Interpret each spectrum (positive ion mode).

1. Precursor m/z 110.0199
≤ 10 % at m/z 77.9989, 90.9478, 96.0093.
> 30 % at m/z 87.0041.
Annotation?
Likely magnesium adduct ion: MgC2H4N3O+. It comes off at 351 s.

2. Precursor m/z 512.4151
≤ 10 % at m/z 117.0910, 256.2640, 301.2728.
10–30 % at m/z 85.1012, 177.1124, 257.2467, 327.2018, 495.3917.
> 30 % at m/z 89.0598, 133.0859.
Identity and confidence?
Likely Dodecylheptaglycol, CCCCCCCCCCCCOCCOCCOCCOCCOCCOCCOCCO or a close isomer (C26H54O8, [M+NH4]+). Class: Organooxygen compounds. It comes off at 346 s.
Peak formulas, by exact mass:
  m/z 327.2018 C14H31O8+ (C12H27N lost)
  m/z 257.2467 C16H33O2+
  m/z 256.2640 C16H34NO+
  m/z 177.1124 C8H17O4+
  m/z 133.0859 C6H13O3+
  m/z 89.0598 C4H9O2+
  m/z 85.1012 C6H13+
Possible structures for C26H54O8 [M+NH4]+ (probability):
  Dodecylheptaglycol, CCCCCCCCCCCCOCCOCCOCCOCCOCCOCCOCCO 70%
  other 30%

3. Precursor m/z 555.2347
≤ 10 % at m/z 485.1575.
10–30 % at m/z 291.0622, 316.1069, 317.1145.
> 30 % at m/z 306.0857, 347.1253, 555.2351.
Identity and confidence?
Best ion formula, uncertain: C32H36NaO7+. Another ion of the same compound would help confirm this. It comes off at 350 s.
Peak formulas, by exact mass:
  m/z 555.2351 precursor
  m/z 485.1575 C27H26NaO7+ (C5H10 lost)
  m/z 347.1253 C20H20NaO4+
  m/z 317.1145 C19H18NaO3+
  m/z 316.1069 C19H17NaO3+•
  m/z 306.0857 C17H15NaO4+•
  m/z 291.0622 C16H12NaO4+

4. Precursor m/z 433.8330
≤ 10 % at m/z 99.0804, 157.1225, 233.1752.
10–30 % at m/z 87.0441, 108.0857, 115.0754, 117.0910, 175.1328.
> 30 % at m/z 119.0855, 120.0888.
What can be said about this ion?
Small ions: 157.1225 C9H17O2+, 119.0855 C9H11+, 117.0910 C6H13O2+, 115.0754 C6H11O2+, 99.0804 C6H11O+, 87.0441 C4H7O2+. No formula scored well. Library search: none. It comes off at 320 s.

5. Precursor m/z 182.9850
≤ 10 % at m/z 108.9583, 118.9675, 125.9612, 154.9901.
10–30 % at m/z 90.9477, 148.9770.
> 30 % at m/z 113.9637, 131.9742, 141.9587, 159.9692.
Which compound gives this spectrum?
Likely iron adduct ion: FeC5H7N2O2+. It comes off at 347 s.

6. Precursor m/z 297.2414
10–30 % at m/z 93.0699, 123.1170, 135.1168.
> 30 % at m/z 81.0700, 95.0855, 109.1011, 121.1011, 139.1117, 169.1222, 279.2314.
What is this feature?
Probably FA 18:2;O, C18H32O3, as [M+H]+. It comes off at 332 s.
Peak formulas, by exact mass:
  m/z 279.2314 C18H31O2+ (H2O lost)
  m/z 169.1222 C10H17O2+ (C8H16O lost)
  m/z 139.1117 C9H15O+ (C9H18O2 lost)
  m/z 135.1168 C10H15+ (C8H18O3 lost)
  m/z 123.1170 C9H15+ (C9H18O3 lost)
  m/z 121.1011 C9H13+ (C9H20O3 lost)
  m/z 109.1011 C8H13+ (C10H20O3 lost)
  m/z 95.0855 C7H11+
  m/z 93.0699 C7H9+
  m/z 81.0700 C6H9+

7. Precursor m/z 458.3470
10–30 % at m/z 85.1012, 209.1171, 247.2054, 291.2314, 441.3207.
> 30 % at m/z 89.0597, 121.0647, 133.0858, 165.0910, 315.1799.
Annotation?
Tentatively CCCCCCCCCc1ccc(OCCOCCOCCOCCOCCO)cc1 or a related isomer (C25H44O6, [M+NH4]+). It comes off at 338 s.
Peak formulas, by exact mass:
  m/z 441.3207 C25H45O6+ (NH3 lost)
  m/z 315.1799 C16H27O6+ (C9H21N lost)
  m/z 247.2054 C17H27O+
  m/z 209.1171 C12H17O3+
  m/z 165.0910 C10H13O2+
  m/z 121.0647 C8H9O+
  m/z 85.1012 C6H13+
Possible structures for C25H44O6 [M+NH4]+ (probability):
  CCCCCCC(C)(C)c1ccc(OCCOCCOCCOCCOCCO)cc1 28%
  CCCCCCCCCc1ccc(OCCOCCOCCOCCOCCO)cc1 14%
  other 58%

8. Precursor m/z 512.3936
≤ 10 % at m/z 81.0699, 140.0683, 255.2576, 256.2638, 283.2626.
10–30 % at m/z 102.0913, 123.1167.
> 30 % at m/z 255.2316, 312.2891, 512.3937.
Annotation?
C29H54NO6+; most likely C29H53NO6 as [M+H]+. No structure assigned. It comes off at 320 s.
Peak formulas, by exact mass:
  m/z 512.3937 precursor
  m/z 312.2891 C19H38NO2+
  m/z 255.2316 C16H31O2+
  m/z 123.1167 C9H15+
  m/z 102.0913 C5H12NO+
  m/z 81.0699 C6H9+
Possible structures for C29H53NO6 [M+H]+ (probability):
  CCCCCCCCCCCCCC(=O)OCCN1C(C)(C)CC(OC(=O)CCC(=O)O)CC1(C)C (in silico) 17%
  other 83%

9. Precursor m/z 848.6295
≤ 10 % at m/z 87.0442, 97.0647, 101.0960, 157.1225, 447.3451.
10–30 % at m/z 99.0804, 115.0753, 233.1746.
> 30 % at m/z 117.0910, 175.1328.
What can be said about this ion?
Likely CC(O)COC(C)COC(C)COC(C)COC(C)COC(C)COC(C)COC(C)COC(C)COC(C)COC(C)COC(C)COC(C)COC(C)CO (C42H86O15, [M+NH4]+). It comes off at 319 s.
Peak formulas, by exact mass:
  m/z 447.3451 C28H47O4+
  m/z 233.1746 C12H25O4+
  m/z 175.1328 C9H19O3+
  m/z 157.1225 C9H17O2+
  m/z 117.0910 C6H13O2+
  m/z 115.0753 C6H11O2+
  m/z 101.0960 C6H13O+
  m/z 99.0804 C6H11O+
  m/z 97.0647 C6H9O+
  m/z 87.0442 C4H7O2+
Possible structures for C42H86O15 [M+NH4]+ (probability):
  CC(O)COC(C)COC(C)COC(C)COC(C)COC(C)COC(C)COC(C)COC(C)COC(C)COC(C)COC(C)COC(C)COC(C)CO 78%
  other 22%

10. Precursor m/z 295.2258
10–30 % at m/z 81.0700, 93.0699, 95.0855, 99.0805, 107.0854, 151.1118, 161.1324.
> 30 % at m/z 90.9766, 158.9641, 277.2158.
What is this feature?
C18H31O3+; most likely C18H30O3 as [M+H]+. No structure assigned. It comes off at 318 s.
Peak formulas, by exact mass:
  m/z 277.2158 C18H29O2+ (H2O lost)
  m/z 161.1324 C12H17+ (C6H14O3 lost)
  m/z 151.1118 C10H15O+ (C8H16O2 lost)
  m/z 107.0854 C8H11+ (C10H20O3 lost)
  m/z 99.0805 C6H11O+ (C12H20O2 lost)
  m/z 95.0855 C7H11+
  m/z 93.0699 C7H9+
  m/z 81.0700 C6H9+

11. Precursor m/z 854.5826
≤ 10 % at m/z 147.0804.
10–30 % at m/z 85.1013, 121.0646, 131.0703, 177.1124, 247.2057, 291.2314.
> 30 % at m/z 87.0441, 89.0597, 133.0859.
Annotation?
Tentatively CCCCCCCCCc1ccc(OCCOCCOCCOCCOCCOCCOCCOCCOCCOCCOCCOCCOCCOCCO)cc1 or a related isomer (C43H80O15, [M+NH4]+). It comes off at 330 s.
Peak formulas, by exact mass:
  m/z 291.2314 C19H31O2+
  m/z 247.2057 C17H27O+
  m/z 177.1124 C8H17O4+
  m/z 147.0804 C10H11O+
  m/z 133.0859 C6H13O3+
  m/z 131.0703 C6H11O3+
  m/z 121.0646 C8H9O+
  m/z 89.0597 C4H9O2+
  m/z 87.0441 C4H7O2+
  m/z 85.1013 C6H13+
Possible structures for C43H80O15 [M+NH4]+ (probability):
  CCCCCCCCCc1ccc(OCCOCCOCCOCCOCCOCCOCCOCCOCCOCCOCCOCCOCCOCCO)cc1 33%
  CCC(C)CCC(CC)c1ccc(OCCOCCOCCOCCOCCOCCOCCOCCOCCOCCOCCOCCOCCOCCO)cc1 6%
  CCCCCCC(C)(C)c1ccc(OCCOCCOCCOCCOCCOCCOCCOCCOCCOCCOCCOCCOCCOCCO)cc1 4%
  other 57%

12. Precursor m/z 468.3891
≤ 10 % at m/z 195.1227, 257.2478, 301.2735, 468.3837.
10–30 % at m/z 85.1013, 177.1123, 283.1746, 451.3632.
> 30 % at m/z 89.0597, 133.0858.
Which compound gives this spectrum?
C24H54NO7+; most likely C24H50O7 as [M+NH4]+. No structure assigned. It comes off at 347 s.
Peak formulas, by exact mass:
  m/z 468.3837 precursor
  m/z 451.3632 C24H51O7+ (NH3 lost)
  m/z 283.1746 C12H27O7+ (C12H27N lost)
  m/z 257.2478 C16H33O2+
  m/z 195.1227 C8H19O5+
  m/z 85.1013 C6H13+
Possible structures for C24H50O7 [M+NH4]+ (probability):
  Hexaethylene glycol monododecyl ether, CCCCCCCCCCCCOCCOCCOCCOCCOCCOCCO 38%
  CCCCCCCCCCC(C)OCCOCCOCCOCCOCCOCCO (in silico) 5%
  other 57%

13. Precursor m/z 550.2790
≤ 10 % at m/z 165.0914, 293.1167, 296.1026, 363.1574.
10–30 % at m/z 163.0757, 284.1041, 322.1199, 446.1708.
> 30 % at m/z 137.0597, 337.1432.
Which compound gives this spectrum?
Best ion formula, uncertain: C32H40NO7+. It comes off at 350 s.
Peak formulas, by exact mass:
  m/z 446.1708 C27H26O6+•
  m/z 363.1574 C23H23O4+ (C9H17NO3 lost)
  m/z 337.1432 C21H21O4+
  m/z 322.1199 C20H18O4+•
  m/z 293.1167 C19H17O3+
  m/z 284.1041 C17H16O4+•
  m/z 165.0914 C10H13O2+
  m/z 163.0757 C10H11O2+
  m/z 137.0597 C8H9O2+

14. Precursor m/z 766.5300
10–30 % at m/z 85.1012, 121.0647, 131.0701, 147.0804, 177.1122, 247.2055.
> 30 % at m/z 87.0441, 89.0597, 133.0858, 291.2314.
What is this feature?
Tentatively CCCCCCCCCc1ccc(OCCOCCOCCOCCOCCOCCOCCOCCOCCOCCOCCOCCO)cc1 or a related isomer (C39H72O13, [M+NH4]+). It comes off at 332 s.
Peak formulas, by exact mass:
  m/z 291.2314 C19H31O2+
  m/z 247.2055 C17H27O+
  m/z 177.1122 C8H17O4+
  m/z 147.0804 C10H11O+
  m/z 133.0858 C6H13O3+
  m/z 131.0701 C6H11O3+
  m/z 121.0647 C8H9O+
  m/z 89.0597 C4H9O2+
  m/z 87.0441 C4H7O2+
  m/z 85.1012 C6H13+
Possible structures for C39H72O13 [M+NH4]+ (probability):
  CCCCCCCCCc1ccc(OCCOCCOCCOCCOCCOCCOCCOCCOCCOCCOCCOCCO)cc1 33%
  CCCCCCC(C)(C)c1ccc(OCCOCCOCCOCCOCCOCCOCCOCCOCCOCCOCCOCCO)cc1 4%
  other 63%

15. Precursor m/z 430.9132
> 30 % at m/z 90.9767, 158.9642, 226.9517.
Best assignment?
Likely salt cluster ion: C6H6O12Na7+. It comes off at 346 s.

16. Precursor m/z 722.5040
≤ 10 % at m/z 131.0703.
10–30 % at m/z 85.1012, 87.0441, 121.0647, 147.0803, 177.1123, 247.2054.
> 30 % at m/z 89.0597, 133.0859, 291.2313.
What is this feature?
Tentatively CCCCCCCCCc1ccc(OCCOCCOCCOCCOCCOCCOCCOCCOCCOCCOCCO)cc1 or a related isomer (C37H68O12, [M+NH4]+). It comes off at 333 s.
Peak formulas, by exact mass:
  m/z 291.2313 C19H31O2+
  m/z 247.2054 C17H27O+
  m/z 177.1123 C8H17O4+
  m/z 147.0803 C10H11O+
  m/z 133.0859 C6H13O3+
  m/z 131.0703 C6H11O3+
  m/z 121.0647 C8H9O+
  m/z 89.0597 C4H9O2+
  m/z 87.0441 C4H7O2+
  m/z 85.1012 C6H13+
Possible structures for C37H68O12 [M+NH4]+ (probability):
  CCCCCCCCCc1ccc(OCCOCCOCCOCCOCCOCCOCCOCCOCCOCCOCCO)cc1 37%
  CCCCCCC(C)(C)c1ccc(OCCOCCOCCOCCOCCOCCOCCOCCOCCOCCOCCO)cc1 11%
  CCC(C)CCC(CC)c1ccc(OCCOCCOCCOCCOCCOCCOCCOCCOCCOCCOCCO)cc1 6%
  other 46%

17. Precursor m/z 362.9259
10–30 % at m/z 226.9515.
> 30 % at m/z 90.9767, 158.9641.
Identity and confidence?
Likely salt cluster ion: C5H5O10Na6+. It comes off at 339 s.

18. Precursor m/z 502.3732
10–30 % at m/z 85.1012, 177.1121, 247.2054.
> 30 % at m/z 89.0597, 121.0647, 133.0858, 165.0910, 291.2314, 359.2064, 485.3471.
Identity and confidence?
Tentatively CCCCCCCCCc1ccc(OCCOCCOCCOCCOCCOCCO)cc1 or a related isomer (C27H48O7, [M+NH4]+). It comes off at 337 s.
Peak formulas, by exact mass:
  m/z 485.3471 C27H49O7+ (NH3 lost)
  m/z 359.2064 C18H31O7+ (C9H21N lost)
  m/z 247.2054 C17H27O+
  m/z 165.0910 C10H13O2+
  m/z 121.0647 C8H9O+
  m/z 85.1012 C6H13+
Possible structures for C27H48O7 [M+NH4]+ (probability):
  CCCCCCC(C)(C)c1ccc(OCCOCCOCCOCCOCCOCCO)cc1 21%
  CCCCCCCCCc1ccc(OCCOCCOCCOCCOCCOCCO)cc1 14%
  other 65%

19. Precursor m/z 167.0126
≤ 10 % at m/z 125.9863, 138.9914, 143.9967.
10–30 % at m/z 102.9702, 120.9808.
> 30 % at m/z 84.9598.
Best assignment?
Likely inorganic or metal-containing ion. It comes off at 322 s.

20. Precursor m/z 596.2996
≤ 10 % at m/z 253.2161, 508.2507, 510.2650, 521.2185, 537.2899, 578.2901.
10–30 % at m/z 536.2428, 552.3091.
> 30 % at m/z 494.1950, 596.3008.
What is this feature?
Best ion formula, uncertain: C37H42NO6+. It comes off at 339 s.
Peak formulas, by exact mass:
  m/z 596.3008 precursor
  m/z 578.2901 C37H40NO5+ (H2O lost)
  m/z 552.3091 C36H42NO4+ (CO2 lost)
  m/z 536.2428 C34H34NO5+ (C3H8O lost)
  m/z 510.2650 C33H36NO4+ (C4H6O2 lost)
  m/z 494.1950 C31H28NO5+ (C6H14O lost)
  m/z 253.2161 C16H29O2+

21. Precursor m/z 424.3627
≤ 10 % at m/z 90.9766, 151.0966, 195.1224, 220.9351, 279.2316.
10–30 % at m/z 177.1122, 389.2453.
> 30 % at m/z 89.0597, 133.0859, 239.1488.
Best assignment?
Likely Laureth-5, CCCCCCCCCCCCOCCOCCOCCOCCOCCO or a close isomer (C22H46O6, [M+NH4]+). It comes off at 343 s.
Peak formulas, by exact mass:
  m/z 239.1488 C10H23O6+ (C12H27N lost)
  m/z 195.1224 C8H19O5+
  m/z 151.0966 C6H15O4+
Possible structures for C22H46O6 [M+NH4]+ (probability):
  Laureth-5, CCCCCCCCCCCCOCCOCCOCCOCCOCCO 48%
  CCCCCCCCCCC(C)OCCOCCOCCOCCOCCO 17%
  CCCCCCCCCC(CC)OCCOCCOCCOCCOCCO 9%
  CCCCCCCC(CCCC)OCCOCCOCCOCCOCCO 4%
  other 22%

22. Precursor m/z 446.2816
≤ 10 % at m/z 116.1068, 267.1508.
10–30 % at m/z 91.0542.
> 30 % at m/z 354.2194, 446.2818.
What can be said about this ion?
[M]+ of C27H41ClNO2; best candidate, uncertain: Strepthonium A, CC(C)(C)CC(C)(C)c1ccc(OCCOCC[N+](C)(C)Cc2ccccc2)c(Cl)c1. It comes off at 316 s.
Peak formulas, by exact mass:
  m/z 446.2818 precursor
  m/z 354.2194 C20H33ClNO2+ (C7H8 lost)
  m/z 267.1508 C16H24ClO+ (C11H17NO lost)
  m/z 91.0542 C7H7+
Possible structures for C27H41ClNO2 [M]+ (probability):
  Strepthonium A, CC(C)(C)CC(C)(C)c1ccc(OCCOCC[N+](C)(C)Cc2ccccc2)c(Cl)c1 65%
  other 35%

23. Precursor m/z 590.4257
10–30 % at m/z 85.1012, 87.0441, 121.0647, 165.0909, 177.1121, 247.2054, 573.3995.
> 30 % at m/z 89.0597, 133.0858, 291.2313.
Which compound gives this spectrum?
Tentatively CCCCCCCCCc1ccc(OCCOCCOCCOCCOCCOCCOCCOCCO)cc1 or a related isomer (C31H56O9, [M+NH4]+). It comes off at 335 s.
Peak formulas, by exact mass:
  m/z 573.3995 C31H57O9+ (NH3 lost)
  m/z 291.2313 C19H31O2+
  m/z 247.2054 C17H27O+
  m/z 165.0909 C10H13O2+
  m/z 121.0647 C8H9O+
  m/z 87.0441 C4H7O2+
  m/z 85.1012 C6H13+
Possible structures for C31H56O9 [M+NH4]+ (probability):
  CCCCCCCCCc1ccc(OCCOCCOCCOCCOCCOCCOCCOCCO)cc1 30%
  CCCCCCC(C)(C)c1ccc(OCCOCCOCCOCCOCCOCCOCCOCCO)cc1 20%
  other 50%

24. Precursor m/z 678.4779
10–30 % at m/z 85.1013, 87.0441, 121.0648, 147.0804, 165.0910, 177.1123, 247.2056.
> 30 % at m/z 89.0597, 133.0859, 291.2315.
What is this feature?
Tentatively CCCCCCCCCc1ccc(OCCOCCOCCOCCOCCOCCOCCOCCOCCOCCO)cc1 or a related isomer (C35H64O11, [M+NH4]+). It comes off at 333 s.
Peak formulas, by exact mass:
  m/z 291.2315 C19H31O2+
  m/z 247.2056 C17H27O+
  m/z 177.1123 C8H17O4+
  m/z 165.0910 C10H13O2+
  m/z 147.0804 C10H11O+
  m/z 133.0859 C6H13O3+
  m/z 121.0648 C8H9O+
  m/z 89.0597 C4H9O2+
  m/z 87.0441 C4H7O2+
  m/z 85.1013 C6H13+
Possible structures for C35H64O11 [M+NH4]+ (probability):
  CCCCCCCCCc1ccc(OCCOCCOCCOCCOCCOCCOCCOCCOCCOCCO)cc1 18%
  CCCCCCC(C)(C)c1ccc(OCCOCCOCCOCCOCCOCCOCCOCCOCCOCCO)cc1 14%
  CC(C)CC(C)CC(C)c1ccc(OCCOCCOCCOCCOCCOCCOCCOCCOCCOCCO)cc1 6%
  other 62%

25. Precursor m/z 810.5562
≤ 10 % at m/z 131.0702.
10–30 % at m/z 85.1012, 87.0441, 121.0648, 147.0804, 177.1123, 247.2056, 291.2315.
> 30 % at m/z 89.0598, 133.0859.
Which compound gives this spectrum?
Tentatively CCCCCCCCCc1ccc(OCCOCCOCCOCCOCCOCCOCCOCCOCCOCCOCCOCCOCCO)cc1 or a related isomer (C41H76O14, [M+NH4]+). Class: Phenol ethers. It comes off at 331 s.
Peak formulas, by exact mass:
  m/z 291.2315 C19H31O2+
  m/z 247.2056 C17H27O+
  m/z 177.1123 C8H17O4+
  m/z 147.0804 C10H11O+
  m/z 133.0859 C6H13O3+
  m/z 131.0702 C6H11O3+
  m/z 121.0648 C8H9O+
  m/z 89.0598 C4H9O2+
  m/z 87.0441 C4H7O2+
  m/z 85.1012 C6H13+
Possible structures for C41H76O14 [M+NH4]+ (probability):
  CCCCCCCCCc1ccc(OCCOCCOCCOCCOCCOCCOCCOCCOCCOCCOCCOCCOCCO)cc1 23%
  CCCCCCC(C)(C)c1ccc(OCCOCCOCCOCCOCCOCCOCCOCCOCCOCCOCCOCCOCCO)cc1 5%
  CCC(C)CCC(CC)c1ccc(OCCOCCOCCOCCOCCOCCOCCOCCOCCOCCOCCOCCOCCO)cc1 5%
  CCCCCC(C)(CC)c1ccc(OCCOCCOCCOCCOCCOCCOCCOCCOCCOCCOCCOCCOCCO)cc1 3%
  other 64%

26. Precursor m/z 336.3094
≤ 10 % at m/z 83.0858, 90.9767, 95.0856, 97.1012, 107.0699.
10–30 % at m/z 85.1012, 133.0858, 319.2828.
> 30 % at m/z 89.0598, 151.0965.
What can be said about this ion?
Likely Triethylene Glycol Monododecyl Ether, CCCCCCCCCCCCOCCOCCOCCO or a close isomer (C18H38O4, [M+NH4]+). It comes off at 349 s.
Peak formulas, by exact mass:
  m/z 319.2828 C18H39O4+ (NH3 lost)
  m/z 151.0965 C6H15O4+ (C12H27N lost)
  m/z 107.0699 C4H11O3+
  m/z 97.1012 C7H13+
  m/z 95.0856 C7H11+
  m/z 85.1012 C6H13+
  m/z 83.0858 C6H11+
Possible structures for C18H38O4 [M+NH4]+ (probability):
  Triethylene Glycol Monododecyl Ether, CCCCCCCCCCCCOCCOCCOCCO 72%
  2-[2-[2-(10-methylundecoxy)ethoxy]ethoxy]ethanol, CC(C)CCCCCCCCCOCCOCCOCCO 6%
  2-[2-[2-(3-methylundecoxy)ethoxy]ethoxy]ethanol, CCCCCCCCC(C)CCOCCOCCOCCO 5%
  2-[2-[2-(9-methylundecoxy)ethoxy]ethoxy]ethanol, CCC(C)CCCCCCCCOCCOCCOCCO 4%
  2-[2-[2-(5-methylundecoxy)ethoxy]ethoxy]ethanol, CCCCCCC(C)CCCCOCCOCCOCCO 3%
  other 10%

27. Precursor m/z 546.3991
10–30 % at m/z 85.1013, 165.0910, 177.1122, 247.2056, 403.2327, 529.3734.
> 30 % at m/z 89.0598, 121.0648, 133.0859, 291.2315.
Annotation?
Tentatively CCCCCCCCCc1ccc(OCCOCCOCCOCCOCCOCCOCCO)cc1 or a related isomer (C29H52O8, [M+NH4]+). It comes off at 337 s.
Peak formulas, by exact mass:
  m/z 529.3734 C29H53O8+ (NH3 lost)
  m/z 403.2327 C20H35O8+ (C9H21N lost)
  m/z 291.2315 C19H31O2+
  m/z 247.2056 C17H27O+
  m/z 165.0910 C10H13O2+
  m/z 121.0648 C8H9O+
  m/z 85.1013 C6H13+
Possible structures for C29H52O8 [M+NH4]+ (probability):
  CCCCCCCCCc1ccc(OCCOCCOCCOCCOCCOCCOCCO)cc1 22%
  CCCCCCC(C)(C)c1ccc(OCCOCCOCCOCCOCCOCCOCCO)cc1 18%
  other 60%

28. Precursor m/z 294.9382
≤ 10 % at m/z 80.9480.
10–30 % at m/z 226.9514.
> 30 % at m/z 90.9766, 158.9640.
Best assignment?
Likely inorganic or metal-containing ion. It comes off at 352 s.

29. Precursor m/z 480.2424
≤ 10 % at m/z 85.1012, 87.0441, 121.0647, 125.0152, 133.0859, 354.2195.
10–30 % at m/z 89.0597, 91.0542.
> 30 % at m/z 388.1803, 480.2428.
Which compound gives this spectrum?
Small ions: 133.0859 C6H13O3+, 121.0647 C8H9O+, 91.0542 C7H7+, 89.0597 C4H9O2+, 87.0441 C4H7O2+, 85.1012 C6H13+. Commonly read as 133.0859 (polyethylene glycol unit), 91.0542 (benzyl or tropylium), 89.0597 (polyethylene glycol unit), though other structures fit. No formula scored well. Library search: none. It comes off at 326 s.

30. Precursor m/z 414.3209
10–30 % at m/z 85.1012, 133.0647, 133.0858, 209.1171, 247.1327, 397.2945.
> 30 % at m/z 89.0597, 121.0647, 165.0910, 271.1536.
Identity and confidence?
C23H44NO5+; most likely C23H40O5 as [M+NH4]+. No structure assigned. It comes off at 339 s.
Peak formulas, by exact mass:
  m/z 397.2945 C23H41O5+ (NH3 lost)
  m/z 271.1536 C14H23O5+ (C9H21N lost)
  m/z 209.1171 C12H17O3+
  m/z 165.0910 C10H13O2+
  m/z 133.0647 C9H9O+
  m/z 121.0647 C8H9O+
  m/z 85.1012 C6H13+
Possible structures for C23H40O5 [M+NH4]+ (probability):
  CCCCCCC(C)(C)c1ccc(OCCOCCOCCOCCO)cc1 30%
  other 70%

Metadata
Species: Homo sapiens
Instrument: Q Exactive
Preparation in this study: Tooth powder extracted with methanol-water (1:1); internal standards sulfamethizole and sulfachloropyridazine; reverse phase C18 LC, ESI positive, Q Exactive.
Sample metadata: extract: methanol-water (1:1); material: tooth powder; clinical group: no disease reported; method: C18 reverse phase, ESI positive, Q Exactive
Project: phase2 1000 teeth
Tags: Teeth, Stains
